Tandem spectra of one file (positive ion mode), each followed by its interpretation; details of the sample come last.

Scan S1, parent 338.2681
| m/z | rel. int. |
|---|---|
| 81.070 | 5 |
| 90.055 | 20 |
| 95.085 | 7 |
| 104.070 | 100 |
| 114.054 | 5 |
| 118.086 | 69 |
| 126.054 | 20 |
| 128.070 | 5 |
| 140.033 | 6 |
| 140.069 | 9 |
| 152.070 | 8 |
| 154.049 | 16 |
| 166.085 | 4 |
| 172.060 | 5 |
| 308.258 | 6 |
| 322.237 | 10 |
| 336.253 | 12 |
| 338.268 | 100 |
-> [M+H]+ of C20H35NO3; a weak lead is CCCCCCCCCCCCCC(=O)c1c(O)c(C)n(C)c1O or something close to it. Retention 861 s.
Peak assignments: 81.070: C6H9+ | 90.055: C3H8NO2+ | 95.085: C7H11+ | 104.070: C4H10NO2+ | 114.054: C5H8NO2+ | 118.086: C5H12NO2+ | 126.054: C6H8NO2+ | 128.070: C6H10NO2+ | 140.033: C6H6NO3+ | 140.069: C7H10NO2+ | 152.070: C8H10NO2+ | 154.049: C7H8NO3+ | 166.085: C9H12NO2+ | 308.258: C19H34NO2+ loss of CH2O | 322.237: C19H32NO3+ loss of CH4 | 338.268: C20H36NO3+ precursor
Candidates for C20H35NO3 [M+H]+, with the chance of each: CCCCCCCCCCCCCC(=O)c1c(O)c(C)n(C)c1O 17% | none of these 83%

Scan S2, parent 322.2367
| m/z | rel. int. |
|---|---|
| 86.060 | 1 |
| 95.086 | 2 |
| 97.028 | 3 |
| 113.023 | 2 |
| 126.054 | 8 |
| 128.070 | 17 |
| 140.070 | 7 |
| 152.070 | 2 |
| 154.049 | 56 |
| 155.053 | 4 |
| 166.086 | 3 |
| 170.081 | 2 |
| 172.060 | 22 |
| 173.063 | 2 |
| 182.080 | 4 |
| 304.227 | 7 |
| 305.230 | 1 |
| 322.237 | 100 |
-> Likely formula C19H31NO3 ([M+H]+, ion C19H32NO3+). Retention 847 s.
Peak assignments: 97.028: C5H5O2+ | 113.023: C5H5O3+ | 126.054: C6H8NO2+ | 128.070: C6H10NO2+ | 140.070: C7H10NO2+ | 154.049: C7H8NO3+ | 166.086: C9H12NO2+ | 182.080: C9H12NO3+ | 304.227: C19H30NO2+ loss of H2O | 322.237: C19H32NO3+ precursor

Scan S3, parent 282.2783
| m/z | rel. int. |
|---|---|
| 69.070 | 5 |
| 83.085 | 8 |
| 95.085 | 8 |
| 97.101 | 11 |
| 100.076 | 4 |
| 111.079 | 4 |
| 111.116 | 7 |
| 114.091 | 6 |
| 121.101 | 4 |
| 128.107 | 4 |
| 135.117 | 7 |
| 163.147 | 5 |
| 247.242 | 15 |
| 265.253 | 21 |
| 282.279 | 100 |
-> A weak lead: FA 18:1 amide, C18H35NO, [M+H]+. Retention 837 s.
Peak assignments: 69.070: C5H9+ | 83.085: C6H11+ | 95.085: C7H11+ | 97.101: C7H13+ | 100.076: C5H10NO+ | 111.079: C7H11O+ | 111.116: C8H15+ | 114.091: C6H12NO+ | 121.101: C9H13+ | 128.107: C7H14NO+ | 135.117: C10H15+ | 247.242: C18H31+ loss of H2O + NH3 | 265.253: C18H33O+ loss of NH3 | 282.279: C18H36NO+ precursor

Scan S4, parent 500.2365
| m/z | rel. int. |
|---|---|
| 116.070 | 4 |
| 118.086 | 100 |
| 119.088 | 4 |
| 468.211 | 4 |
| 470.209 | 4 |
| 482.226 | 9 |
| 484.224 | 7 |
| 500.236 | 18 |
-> Small ions: 118.086 C5H12NO2+. Tentative formulas, best first: C30H34N3O2S+, score 0.09. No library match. Retention 859 s.

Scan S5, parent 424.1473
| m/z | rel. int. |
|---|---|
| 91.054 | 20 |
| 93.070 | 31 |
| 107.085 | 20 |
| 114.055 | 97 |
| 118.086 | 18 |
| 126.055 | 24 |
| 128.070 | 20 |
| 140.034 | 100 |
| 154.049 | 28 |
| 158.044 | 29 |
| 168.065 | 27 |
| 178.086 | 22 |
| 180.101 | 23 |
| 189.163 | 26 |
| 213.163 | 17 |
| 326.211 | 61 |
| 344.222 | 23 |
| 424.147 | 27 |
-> Small ions: 140.034 C6H6NO3+, 118.086 C5H12NO2+, 114.055 C5H8NO2+, 107.085 C8H11+, 93.070 C7H9+, 91.054 C7H7+. No formula scored well. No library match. Retention 849 s.

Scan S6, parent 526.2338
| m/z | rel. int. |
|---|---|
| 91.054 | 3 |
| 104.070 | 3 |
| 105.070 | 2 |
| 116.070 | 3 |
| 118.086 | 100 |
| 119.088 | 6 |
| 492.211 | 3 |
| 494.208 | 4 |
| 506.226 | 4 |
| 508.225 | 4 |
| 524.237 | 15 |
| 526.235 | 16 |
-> Small ions: 118.086 C5H12NO2+. Tentative formulas, best first: C28H33FN3O6+, score 0.09. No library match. Retention 852 s.

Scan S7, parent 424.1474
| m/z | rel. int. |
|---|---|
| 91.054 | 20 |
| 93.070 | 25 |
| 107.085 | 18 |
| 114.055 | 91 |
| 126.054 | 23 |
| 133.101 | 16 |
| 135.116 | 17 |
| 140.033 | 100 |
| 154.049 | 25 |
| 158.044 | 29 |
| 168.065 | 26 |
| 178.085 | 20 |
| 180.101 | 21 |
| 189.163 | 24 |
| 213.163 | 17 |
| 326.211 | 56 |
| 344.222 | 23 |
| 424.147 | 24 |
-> Small ions: 140.033 C6H6NO3+, 135.116 C10H15+, 133.101 C10H13+, 114.055 C5H8NO2+, 107.085 C8H11+, 93.070 C7H9+, 91.054 C7H7+. No formula scored well. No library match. Retention 850 s.

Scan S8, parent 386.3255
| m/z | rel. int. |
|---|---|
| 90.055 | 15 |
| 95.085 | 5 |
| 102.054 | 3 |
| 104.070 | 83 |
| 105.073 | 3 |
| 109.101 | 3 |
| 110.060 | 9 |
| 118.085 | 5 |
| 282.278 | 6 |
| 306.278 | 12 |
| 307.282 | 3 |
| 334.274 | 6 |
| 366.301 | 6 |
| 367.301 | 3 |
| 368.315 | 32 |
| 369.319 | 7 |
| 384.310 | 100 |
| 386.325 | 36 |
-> Composition C22H44NO4+; not identified further. Retention 859 s.
Peak assignments: 90.055: C3H8NO2+ | 95.085: C7H11+ | 104.070: C4H10NO2+ | 110.060: C6H8NO+ | 118.085: C5H12NO2+ | 282.278: C18H36NO+ | 306.278: C20H36NO+ loss of C2H8O3 | 334.274: C21H36NO2+ loss of CH8O2 | 368.315: C22H42NO3+ loss of H2O | 386.325: C22H44NO4+ precursor

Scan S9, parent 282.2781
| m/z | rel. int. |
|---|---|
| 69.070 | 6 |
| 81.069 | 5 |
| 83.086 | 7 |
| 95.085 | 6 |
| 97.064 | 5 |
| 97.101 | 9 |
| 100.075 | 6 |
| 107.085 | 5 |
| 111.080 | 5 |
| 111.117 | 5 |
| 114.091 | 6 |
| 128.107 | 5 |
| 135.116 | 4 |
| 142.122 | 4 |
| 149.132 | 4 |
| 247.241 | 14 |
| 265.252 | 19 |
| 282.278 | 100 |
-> A weak lead: FA 18:1 amide, C18H35NO, [M+H]+. Retention 838 s.
Peak assignments: 69.070: C5H9+ | 81.069: C6H9+ | 83.086: C6H11+ | 95.085: C7H11+ | 97.064: C6H9O+ | 97.101: C7H13+ | 100.075: C5H10NO+ | 107.085: C8H11+ | 111.080: C7H11O+ | 111.117: C8H15+ | 114.091: C6H12NO+ | 128.107: C7H14NO+ | 135.116: C10H15+ | 142.122: C8H16NO+ | 149.132: C11H17+ | 247.241: C18H31+ loss of H2O + NH3 | 265.252: C18H33O+ loss of NH3 | 282.278: C18H36NO+ precursor

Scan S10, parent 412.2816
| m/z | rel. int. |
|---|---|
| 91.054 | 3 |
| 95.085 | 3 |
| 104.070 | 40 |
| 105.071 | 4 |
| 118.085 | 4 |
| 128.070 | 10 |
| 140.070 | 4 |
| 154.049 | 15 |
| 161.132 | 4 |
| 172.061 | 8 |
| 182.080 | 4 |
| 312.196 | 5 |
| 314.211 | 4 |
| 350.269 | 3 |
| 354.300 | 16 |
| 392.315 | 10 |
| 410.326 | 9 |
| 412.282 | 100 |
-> Small ions: 161.132 C12H17+, 118.085 C5H12NO2+, 104.070 C4H10NO2+, 95.085 C7H11+, 91.054 C7H7+. No formula scored well. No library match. Retention 863 s.

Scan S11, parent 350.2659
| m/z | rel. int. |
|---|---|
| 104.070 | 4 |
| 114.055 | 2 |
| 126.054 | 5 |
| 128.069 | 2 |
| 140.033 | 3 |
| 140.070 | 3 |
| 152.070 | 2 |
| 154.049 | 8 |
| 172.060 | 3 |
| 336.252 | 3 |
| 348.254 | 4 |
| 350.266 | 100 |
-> Composition C19H37NNaO3+; not identified further. This ion alone may not settle the call. Retention 864 s.

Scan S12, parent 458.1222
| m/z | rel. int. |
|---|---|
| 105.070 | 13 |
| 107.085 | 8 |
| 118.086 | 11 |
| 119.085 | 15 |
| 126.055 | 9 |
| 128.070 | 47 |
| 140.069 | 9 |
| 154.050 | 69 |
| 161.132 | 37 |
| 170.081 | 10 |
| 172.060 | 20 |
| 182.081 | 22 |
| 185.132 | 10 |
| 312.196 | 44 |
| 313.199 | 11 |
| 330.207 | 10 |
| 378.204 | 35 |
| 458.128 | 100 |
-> Small ions: 170.081 C8H12NO3+, 161.132 C12H17+, 154.050 C7H8NO3+, 126.055 C6H8NO2+, 119.085 C9H11+, 118.086 C5H12NO2+, 107.085 C8H11+, 105.070 C8H9+. No formula scored well. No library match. Retention 850 s.

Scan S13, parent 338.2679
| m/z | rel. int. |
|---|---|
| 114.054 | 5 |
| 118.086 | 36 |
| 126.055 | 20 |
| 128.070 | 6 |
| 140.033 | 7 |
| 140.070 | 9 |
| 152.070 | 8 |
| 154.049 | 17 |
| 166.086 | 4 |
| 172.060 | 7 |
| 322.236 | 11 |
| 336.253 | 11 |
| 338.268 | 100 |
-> Likely CCCCCCCCCCCCCC(=O)c1c(O)c(C)n(C)c1O or a close isomer (C20H35NO3, [M+H]+). Retention 840 s.
Peak assignments: 114.054: C5H8NO2+ | 118.086: C5H12NO2+ | 126.055: C6H8NO2+ | 128.070: C6H10NO2+ | 140.033: C6H6NO3+ | 140.070: C7H10NO2+ | 152.070: C8H10NO2+ | 154.049: C7H8NO3+ | 166.086: C9H12NO2+ | 322.236: C19H32NO3+ loss of CH4 | 338.268: C20H36NO3+ precursor
Candidates for C20H35NO3 [M+H]+, with the chance of each: CCCCCCCCCCCCCC(=O)c1c(O)c(C)n(C)c1O 18% | CC(C)CCCCCCCCCCC(O)=C1C(=O)C(C)N(C)C1=O (in silico) 7% | 3-(1-hydroxypentadecylidene)-1-methylpyrrolidine-2,4-dione, CCCCCCCCCCCCCCC(O)=C1C(=O)CN(C)C1=O 5% | CCC(C)CCCCCCCCCCC(O)=C1C(=O)CN(C)C1=O 4% | none of these 66%

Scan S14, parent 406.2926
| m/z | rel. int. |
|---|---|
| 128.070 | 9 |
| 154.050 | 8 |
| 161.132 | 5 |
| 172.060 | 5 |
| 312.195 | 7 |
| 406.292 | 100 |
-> Likely formula C22H41NO4 ([M+Na]+, ion C22H41NNaO4+). This ion alone may not settle the call. Retention 835 s.
Peak assignments: 128.070: C6H10NO2+ | 154.050: C7H8NO3+ | 161.132: C12H17+ | 172.060: C7H10NO4+ | 406.292: C22H41NNaO4+ precursor

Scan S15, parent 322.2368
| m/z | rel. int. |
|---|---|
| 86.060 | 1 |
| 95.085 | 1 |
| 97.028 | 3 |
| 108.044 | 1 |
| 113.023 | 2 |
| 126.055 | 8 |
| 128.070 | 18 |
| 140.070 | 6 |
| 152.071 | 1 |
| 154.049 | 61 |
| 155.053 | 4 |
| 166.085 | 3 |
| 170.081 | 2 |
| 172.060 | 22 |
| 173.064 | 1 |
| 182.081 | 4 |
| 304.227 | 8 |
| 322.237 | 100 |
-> Likely formula C19H31NO3 ([M+H]+, ion C19H32NO3+). Retention 848 s.
Peak assignments: 97.028: C5H5O2+ | 126.055: C6H8NO2+ | 128.070: C6H10NO2+ | 140.070: C7H10NO2+ | 154.049: C7H8NO3+ | 166.085: C9H12NO2+ | 182.081: C9H12NO3+ | 304.227: C19H30NO2+ loss of H2O | 322.237: C19H32NO3+ precursor

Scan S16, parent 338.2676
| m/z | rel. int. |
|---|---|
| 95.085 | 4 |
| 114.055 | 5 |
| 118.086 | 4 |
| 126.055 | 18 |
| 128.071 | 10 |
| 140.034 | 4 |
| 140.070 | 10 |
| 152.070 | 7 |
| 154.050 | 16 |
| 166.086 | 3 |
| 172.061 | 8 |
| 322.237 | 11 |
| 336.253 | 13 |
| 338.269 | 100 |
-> Likely CCCCCCCCCCCCCC(=O)c1c(O)c(C)n(C)c1O or a close isomer (C20H35NO3, [M+H]+). Retention 836 s.
Peak assignments: 95.085: C7H11+ | 114.055: C5H8NO2+ | 118.086: C5H12NO2+ | 126.055: C6H8NO2+ | 128.071: C6H10NO2+ | 140.034: C6H6NO3+ | 140.070: C7H10NO2+ | 152.070: C8H10NO2+ | 154.050: C7H8NO3+ | 166.086: C9H12NO2+ | 322.237: C19H32NO3+ loss of CH4 | 338.269: C20H36NO3+ precursor
Candidates for C20H35NO3 [M+H]+, with the chance of each: CCCCCCCCCCCCCC(=O)c1c(O)c(C)n(C)c1O 18% | CC(C)CCCCCCCCCCC(O)=C1C(=O)C(C)N(C)C1=O (in silico) 7% | 3-(1-hydroxypentadecylidene)-1-methylpyrrolidine-2,4-dione, CCCCCCCCCCCCCCC(O)=C1C(=O)CN(C)C1=O 5% | CCC(C)CCCCCCCCCCC(O)=C1C(=O)CN(C)C1=O 4% | none of these 66%

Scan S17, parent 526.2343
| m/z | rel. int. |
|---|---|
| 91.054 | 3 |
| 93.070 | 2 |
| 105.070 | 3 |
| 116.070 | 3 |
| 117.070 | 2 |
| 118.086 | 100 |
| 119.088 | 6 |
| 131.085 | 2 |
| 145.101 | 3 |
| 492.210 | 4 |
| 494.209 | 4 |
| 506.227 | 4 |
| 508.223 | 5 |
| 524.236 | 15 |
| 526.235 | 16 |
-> Small ions: 118.086 C5H12NO2+. Tentative formulas, best first: C28H33FN3O6+, score 0.10; C28H36N3O5S+, score 0.09. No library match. Retention 855 s.

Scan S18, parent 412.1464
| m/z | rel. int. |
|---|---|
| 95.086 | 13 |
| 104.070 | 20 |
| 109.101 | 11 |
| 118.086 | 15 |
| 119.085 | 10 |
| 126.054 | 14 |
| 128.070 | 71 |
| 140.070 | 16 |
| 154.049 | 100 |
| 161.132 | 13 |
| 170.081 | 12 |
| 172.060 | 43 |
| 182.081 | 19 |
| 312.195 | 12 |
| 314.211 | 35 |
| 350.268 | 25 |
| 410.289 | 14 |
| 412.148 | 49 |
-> Small ions: 170.081 C8H12NO3+, 161.132 C12H17+, 119.085 C9H11+, 118.086 C5H12NO2+, 109.101 C8H13+, 104.070 C4H10NO2+, 95.086 C7H11+. Tentative formulas, best first: C14H27N3O9P+, score 0.15. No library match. Retention 858 s.

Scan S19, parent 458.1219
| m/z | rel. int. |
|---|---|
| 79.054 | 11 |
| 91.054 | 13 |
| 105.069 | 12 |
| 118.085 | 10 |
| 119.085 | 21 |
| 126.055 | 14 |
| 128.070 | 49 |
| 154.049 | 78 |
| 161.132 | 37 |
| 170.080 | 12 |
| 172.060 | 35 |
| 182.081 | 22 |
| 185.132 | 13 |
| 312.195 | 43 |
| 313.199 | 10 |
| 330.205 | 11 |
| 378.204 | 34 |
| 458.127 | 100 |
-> Small ions: 161.132 C12H17+, 128.070 C6H10NO2+, 119.085 C9H11+, 118.085 C5H12NO2+, 105.069 C8H9+, 91.054 C7H7+, 79.054 C6H7+. No formula scored well. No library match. Retention 851 s.

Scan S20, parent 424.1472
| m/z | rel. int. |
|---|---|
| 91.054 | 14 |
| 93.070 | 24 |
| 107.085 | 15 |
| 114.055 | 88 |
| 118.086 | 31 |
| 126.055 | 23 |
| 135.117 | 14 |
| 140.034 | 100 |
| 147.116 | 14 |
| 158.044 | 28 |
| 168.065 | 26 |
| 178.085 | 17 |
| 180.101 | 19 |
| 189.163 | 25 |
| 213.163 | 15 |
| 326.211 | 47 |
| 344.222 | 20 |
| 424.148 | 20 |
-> Small ions: 147.116 C11H15+, 140.034 C6H6NO3+, 135.117 C10H15+, 118.086 C5H12NO2+, 114.055 C5H8NO2+, 107.085 C8H11+, 93.070 C7H9+, 91.054 C7H7+. No formula scored well. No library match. Retention 845 s.

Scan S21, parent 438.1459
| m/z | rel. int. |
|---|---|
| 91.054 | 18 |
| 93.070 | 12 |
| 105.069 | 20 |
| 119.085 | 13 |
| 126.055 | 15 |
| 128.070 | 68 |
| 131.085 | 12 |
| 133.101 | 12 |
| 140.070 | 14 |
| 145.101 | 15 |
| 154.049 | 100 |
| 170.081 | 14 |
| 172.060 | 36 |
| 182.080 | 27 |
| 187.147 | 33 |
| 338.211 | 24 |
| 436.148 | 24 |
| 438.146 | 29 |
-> Small ions: 170.081 C8H12NO3+, 145.101 C11H13+, 133.101 C10H13+, 131.085 C10H11+, 119.085 C9H11+, 105.069 C8H9+, 93.070 C7H9+, 91.054 C7H7+. Tentative formulas, best first: C23H24N3O4S+, score 0.15. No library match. Retention 846 s.

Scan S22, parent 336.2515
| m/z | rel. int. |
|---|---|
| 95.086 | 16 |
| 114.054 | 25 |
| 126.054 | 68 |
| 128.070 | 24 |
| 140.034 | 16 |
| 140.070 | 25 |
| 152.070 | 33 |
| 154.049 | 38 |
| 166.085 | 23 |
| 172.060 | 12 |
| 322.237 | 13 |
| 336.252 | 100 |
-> Likely formula C20H33NO3 ([M+H]+, ion C20H34NO3+). Retention 834 s.
Peak assignments: 95.086: C7H11+ | 114.054: C5H8NO2+ | 126.054: C6H8NO2+ | 128.070: C6H10NO2+ | 140.034: C6H6NO3+ | 140.070: C7H10NO2+ | 152.070: C8H10NO2+ | 154.049: C7H8NO3+ | 166.085: C9H12NO2+ | 322.237: C19H32NO3+ loss of CH2 | 336.252: C20H34NO3+ precursor

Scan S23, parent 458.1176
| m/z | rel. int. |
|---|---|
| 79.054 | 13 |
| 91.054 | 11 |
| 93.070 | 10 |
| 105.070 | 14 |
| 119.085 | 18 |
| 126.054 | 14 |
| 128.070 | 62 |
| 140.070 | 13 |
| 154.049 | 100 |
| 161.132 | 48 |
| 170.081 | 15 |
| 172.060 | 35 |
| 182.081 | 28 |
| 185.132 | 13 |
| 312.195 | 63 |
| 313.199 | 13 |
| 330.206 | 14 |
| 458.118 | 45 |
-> Small ions: 161.132 C12H17+, 140.070 C7H10NO2+, 119.085 C9H11+, 105.070 C8H9+, 93.070 C7H9+, 91.054 C7H7+, 79.054 C6H7+. No formula scored well. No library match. Retention 834 s.

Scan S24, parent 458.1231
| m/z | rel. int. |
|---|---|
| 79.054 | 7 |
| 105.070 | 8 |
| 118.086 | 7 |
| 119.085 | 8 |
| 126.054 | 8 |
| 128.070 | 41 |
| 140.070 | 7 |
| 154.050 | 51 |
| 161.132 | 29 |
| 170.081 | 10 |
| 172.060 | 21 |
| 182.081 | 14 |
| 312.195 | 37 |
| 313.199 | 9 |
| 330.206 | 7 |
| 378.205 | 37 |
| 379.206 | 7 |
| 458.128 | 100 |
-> Small ions: 161.132 C12H17+, 154.050 C7H8NO3+, 140.070 C7H10NO2+, 119.085 C9H11+, 118.086 C5H12NO2+, 105.070 C8H9+, 79.054 C6H7+. No formula scored well. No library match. Retention 854 s.

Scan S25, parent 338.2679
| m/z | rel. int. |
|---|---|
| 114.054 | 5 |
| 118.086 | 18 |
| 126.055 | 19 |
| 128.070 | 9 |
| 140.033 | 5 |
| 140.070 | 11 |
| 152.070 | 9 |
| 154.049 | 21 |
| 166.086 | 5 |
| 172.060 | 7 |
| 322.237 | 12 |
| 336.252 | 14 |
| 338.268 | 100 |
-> Likely CCCCCCCCCCCCCC(=O)c1c(O)c(C)n(C)c1O or a close isomer (C20H35NO3, [M+H]+). Retention 839 s.
Peak assignments: 114.054: C5H8NO2+ | 118.086: C5H12NO2+ | 126.055: C6H8NO2+ | 128.070: C6H10NO2+ | 140.033: C6H6NO3+ | 140.070: C7H10NO2+ | 152.070: C8H10NO2+ | 154.049: C7H8NO3+ | 166.086: C9H12NO2+ | 322.237: C19H32NO3+ loss of CH4 | 338.268: C20H36NO3+ precursor
Candidates for C20H35NO3 [M+H]+, with the chance of each: CCCCCCCCCCCCCC(=O)c1c(O)c(C)n(C)c1O 18% | CC(C)CCCCCCCCCCC(O)=C1C(=O)C(C)N(C)C1=O (in silico) 7% | 3-(1-hydroxypentadecylidene)-1-methylpyrrolidine-2,4-dione, CCCCCCCCCCCCCCC(O)=C1C(=O)CN(C)C1=O 5% | CCC(C)CCCCCCCCCCC(O)=C1C(=O)CN(C)C1=O 4% | none of these 66%

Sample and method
Organism: Melophlus (sponge)
Extract: dichloromethane-methanol (1:1)
Material: frozen sponge tissue
Method: C18 reversed phase, positive ESI, Bruker ImpactII Qq-TOF
Setting: Guam
Study: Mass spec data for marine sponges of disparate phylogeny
